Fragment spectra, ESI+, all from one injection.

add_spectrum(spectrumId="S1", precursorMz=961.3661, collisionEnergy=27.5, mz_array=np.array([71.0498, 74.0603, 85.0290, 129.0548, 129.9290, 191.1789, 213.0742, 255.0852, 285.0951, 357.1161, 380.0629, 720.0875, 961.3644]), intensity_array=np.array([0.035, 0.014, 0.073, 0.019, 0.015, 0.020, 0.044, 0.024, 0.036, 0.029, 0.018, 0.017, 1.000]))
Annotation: By mass alone: 129.0548 C6H9O3+, 85.0290 C4H5O2+, 74.0603 C3H8NO+, 71.0498 C4H7O+.

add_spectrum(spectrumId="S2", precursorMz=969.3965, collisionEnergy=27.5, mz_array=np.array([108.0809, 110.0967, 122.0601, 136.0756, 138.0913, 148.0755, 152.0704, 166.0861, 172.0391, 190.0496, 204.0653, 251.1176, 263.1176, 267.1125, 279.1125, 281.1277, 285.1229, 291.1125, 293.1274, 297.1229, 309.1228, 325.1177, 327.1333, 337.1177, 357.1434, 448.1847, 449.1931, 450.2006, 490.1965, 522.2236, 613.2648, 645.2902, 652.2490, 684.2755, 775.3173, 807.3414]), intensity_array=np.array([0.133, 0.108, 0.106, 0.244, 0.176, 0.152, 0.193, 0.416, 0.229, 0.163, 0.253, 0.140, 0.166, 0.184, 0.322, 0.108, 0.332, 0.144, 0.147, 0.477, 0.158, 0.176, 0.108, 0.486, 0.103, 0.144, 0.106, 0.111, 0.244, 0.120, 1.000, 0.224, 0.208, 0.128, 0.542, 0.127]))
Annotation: Mass differences fit C12H20O10 to 645.2902. By mass alone: 122.0601 C7H8NO+, 110.0967 C7H12N+, 108.0809 C7H10N+.

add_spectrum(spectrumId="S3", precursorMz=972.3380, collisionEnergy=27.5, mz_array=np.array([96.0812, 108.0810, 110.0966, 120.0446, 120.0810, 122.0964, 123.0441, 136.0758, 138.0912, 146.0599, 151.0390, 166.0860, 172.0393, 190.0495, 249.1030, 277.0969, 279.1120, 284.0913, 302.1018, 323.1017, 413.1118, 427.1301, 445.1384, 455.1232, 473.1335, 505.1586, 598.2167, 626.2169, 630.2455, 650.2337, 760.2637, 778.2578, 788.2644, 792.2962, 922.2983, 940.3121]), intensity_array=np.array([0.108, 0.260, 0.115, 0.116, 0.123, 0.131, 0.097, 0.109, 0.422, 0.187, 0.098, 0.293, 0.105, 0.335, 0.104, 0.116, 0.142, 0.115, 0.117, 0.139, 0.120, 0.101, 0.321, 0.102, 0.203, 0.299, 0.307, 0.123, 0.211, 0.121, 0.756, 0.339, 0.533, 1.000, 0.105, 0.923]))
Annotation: Mass differences fit CH4O to 940.3121. By mass alone: 136.0758 C8H10NO+, 123.0441 C7H7O2+, 122.0964 C8H12N+, 120.0810 C8H10N+, 110.0966 C7H12N+, 108.0810 C7H10N+, 96.0812 C6H10N+.

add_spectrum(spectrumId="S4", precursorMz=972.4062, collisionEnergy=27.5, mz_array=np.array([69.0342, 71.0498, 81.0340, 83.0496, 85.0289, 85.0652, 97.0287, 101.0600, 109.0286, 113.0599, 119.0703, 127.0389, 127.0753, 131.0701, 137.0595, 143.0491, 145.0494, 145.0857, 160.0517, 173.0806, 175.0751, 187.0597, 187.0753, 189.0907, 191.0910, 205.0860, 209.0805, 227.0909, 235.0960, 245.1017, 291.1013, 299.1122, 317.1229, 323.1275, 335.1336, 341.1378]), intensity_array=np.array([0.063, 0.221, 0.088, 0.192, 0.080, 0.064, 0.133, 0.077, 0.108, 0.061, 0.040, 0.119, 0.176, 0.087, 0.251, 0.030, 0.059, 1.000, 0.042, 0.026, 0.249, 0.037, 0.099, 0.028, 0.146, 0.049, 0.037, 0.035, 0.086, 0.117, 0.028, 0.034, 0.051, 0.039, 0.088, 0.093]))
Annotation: By mass alone: 113.0599 C6H9O2+, 109.0286 C6H5O2+, 101.0600 C5H9O2+, 97.0287 C5H5O2+, 85.0652 C5H9O+, 85.0289 C4H5O2+, 83.0496 C5H7O+, 81.0340 C5H5O+, 71.0498 C4H7O+, 69.0342 C4H5O+.

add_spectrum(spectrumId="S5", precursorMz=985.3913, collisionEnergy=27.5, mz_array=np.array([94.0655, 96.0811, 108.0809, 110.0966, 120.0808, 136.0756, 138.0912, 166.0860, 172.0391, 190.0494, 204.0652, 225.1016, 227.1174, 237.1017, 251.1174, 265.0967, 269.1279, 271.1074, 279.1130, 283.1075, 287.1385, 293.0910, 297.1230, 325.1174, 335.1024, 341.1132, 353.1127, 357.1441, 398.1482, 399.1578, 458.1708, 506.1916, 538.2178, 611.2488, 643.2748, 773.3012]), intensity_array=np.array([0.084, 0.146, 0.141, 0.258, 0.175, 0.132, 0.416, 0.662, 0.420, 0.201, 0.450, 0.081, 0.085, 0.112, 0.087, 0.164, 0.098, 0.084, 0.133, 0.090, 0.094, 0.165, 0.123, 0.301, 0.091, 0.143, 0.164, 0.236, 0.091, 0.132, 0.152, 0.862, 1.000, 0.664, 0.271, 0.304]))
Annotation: By mass alone: 120.0808 C8H10N+, 110.0966 C7H12N+, 108.0809 C7H10N+, 96.0811 C6H10N+, 94.0655 C6H8N+.

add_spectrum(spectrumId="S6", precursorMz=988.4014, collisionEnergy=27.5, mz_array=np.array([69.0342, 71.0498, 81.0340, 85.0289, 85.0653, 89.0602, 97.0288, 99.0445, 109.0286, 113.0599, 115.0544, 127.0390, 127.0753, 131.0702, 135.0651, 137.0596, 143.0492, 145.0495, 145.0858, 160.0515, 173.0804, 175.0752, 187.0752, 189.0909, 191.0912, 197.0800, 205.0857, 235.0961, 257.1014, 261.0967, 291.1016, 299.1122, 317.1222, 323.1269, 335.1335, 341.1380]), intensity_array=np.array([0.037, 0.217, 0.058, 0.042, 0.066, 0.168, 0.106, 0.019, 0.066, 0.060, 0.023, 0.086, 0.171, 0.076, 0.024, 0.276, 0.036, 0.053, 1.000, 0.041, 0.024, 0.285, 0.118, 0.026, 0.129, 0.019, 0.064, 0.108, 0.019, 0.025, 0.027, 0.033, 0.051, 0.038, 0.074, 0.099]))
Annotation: By mass alone: 127.0390 C6H7O3+, 113.0599 C6H9O2+, 109.0286 C6H5O2+, 97.0288 C5H5O2+, 89.0602 C4H9O2+, 85.0653 C5H9O+, 81.0340 C5H5O+, 71.0498 C4H7O+.

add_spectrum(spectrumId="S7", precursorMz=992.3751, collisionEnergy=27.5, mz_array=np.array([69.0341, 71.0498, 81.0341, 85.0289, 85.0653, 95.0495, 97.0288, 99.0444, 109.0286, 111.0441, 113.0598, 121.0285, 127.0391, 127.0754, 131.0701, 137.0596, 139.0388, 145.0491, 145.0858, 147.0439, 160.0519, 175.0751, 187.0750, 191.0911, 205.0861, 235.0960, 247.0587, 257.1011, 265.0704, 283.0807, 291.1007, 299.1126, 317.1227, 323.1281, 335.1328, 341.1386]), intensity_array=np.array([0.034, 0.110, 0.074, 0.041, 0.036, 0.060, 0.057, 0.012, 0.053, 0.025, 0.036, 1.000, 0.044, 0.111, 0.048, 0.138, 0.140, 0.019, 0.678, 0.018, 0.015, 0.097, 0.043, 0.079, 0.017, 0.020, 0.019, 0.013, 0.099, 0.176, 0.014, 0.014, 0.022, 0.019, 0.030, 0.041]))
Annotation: By mass alone: 127.0754 C7H11O2+, 109.0286 C6H5O2+, 97.0288 C5H5O2+, 95.0495 C6H7O+, 81.0341 C5H5O+, 71.0498 C4H7O+.

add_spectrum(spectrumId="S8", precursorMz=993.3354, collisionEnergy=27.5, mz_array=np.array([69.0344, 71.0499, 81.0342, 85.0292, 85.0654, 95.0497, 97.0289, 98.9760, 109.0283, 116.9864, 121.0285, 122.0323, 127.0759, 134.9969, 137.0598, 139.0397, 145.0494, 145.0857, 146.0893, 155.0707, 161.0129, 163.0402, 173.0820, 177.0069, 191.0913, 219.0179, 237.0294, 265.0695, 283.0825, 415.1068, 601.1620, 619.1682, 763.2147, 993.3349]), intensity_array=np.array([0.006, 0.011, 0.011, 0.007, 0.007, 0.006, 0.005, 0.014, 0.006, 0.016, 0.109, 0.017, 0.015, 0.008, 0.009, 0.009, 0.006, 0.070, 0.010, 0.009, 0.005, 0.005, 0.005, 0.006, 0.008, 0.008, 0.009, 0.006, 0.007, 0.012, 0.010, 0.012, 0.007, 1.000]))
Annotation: By mass alone: 155.0707 C8H11O3+, 139.0397 C7H7O3+, 127.0759 C7H11O2+, 95.0497 C6H7O+, 85.0654 C5H9O+, 85.0292 C4H5O2+, 81.0342 C5H5O+, 71.0499 C4H7O+.

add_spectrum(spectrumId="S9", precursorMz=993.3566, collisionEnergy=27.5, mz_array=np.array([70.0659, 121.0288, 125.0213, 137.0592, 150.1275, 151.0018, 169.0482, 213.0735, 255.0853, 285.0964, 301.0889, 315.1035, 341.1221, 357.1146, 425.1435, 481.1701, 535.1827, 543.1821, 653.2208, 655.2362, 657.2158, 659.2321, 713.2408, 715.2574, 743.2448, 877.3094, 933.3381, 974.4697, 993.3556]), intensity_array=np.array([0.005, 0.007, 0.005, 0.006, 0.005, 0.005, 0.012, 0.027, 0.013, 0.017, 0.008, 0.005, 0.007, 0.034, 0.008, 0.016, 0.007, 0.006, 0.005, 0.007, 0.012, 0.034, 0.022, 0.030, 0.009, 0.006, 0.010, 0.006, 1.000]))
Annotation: Mass differences fit C2H4O2 to 933.3381. By mass alone: 150.1275 C10H16N+, 70.0659 C4H8N+.

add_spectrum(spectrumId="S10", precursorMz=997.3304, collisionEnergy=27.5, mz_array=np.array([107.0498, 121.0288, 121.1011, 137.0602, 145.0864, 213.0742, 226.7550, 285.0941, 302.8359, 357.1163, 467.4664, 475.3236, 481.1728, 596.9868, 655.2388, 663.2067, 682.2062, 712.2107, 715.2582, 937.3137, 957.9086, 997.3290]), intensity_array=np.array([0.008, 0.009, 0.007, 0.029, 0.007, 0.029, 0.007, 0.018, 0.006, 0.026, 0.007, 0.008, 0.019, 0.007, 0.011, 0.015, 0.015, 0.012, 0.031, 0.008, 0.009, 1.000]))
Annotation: Mass differences fit C2H4O2 to 937.3137. By mass alone: 145.0864 C7H13O3+, 121.1011 C9H13+, 107.0498 C7H7O+.

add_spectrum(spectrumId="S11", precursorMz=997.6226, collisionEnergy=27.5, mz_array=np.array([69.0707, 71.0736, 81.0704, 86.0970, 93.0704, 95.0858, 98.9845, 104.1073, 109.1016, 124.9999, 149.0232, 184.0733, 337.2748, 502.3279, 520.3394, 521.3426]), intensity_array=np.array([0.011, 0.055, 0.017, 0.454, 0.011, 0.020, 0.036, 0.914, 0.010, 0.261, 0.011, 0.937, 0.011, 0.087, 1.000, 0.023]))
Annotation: By mass alone: 104.1073 C5H14NO+, 86.0970 C5H12N+.

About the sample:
Species named by the depositors: Clematis chinensis
Mass spectrometer: Q Exactive
Title: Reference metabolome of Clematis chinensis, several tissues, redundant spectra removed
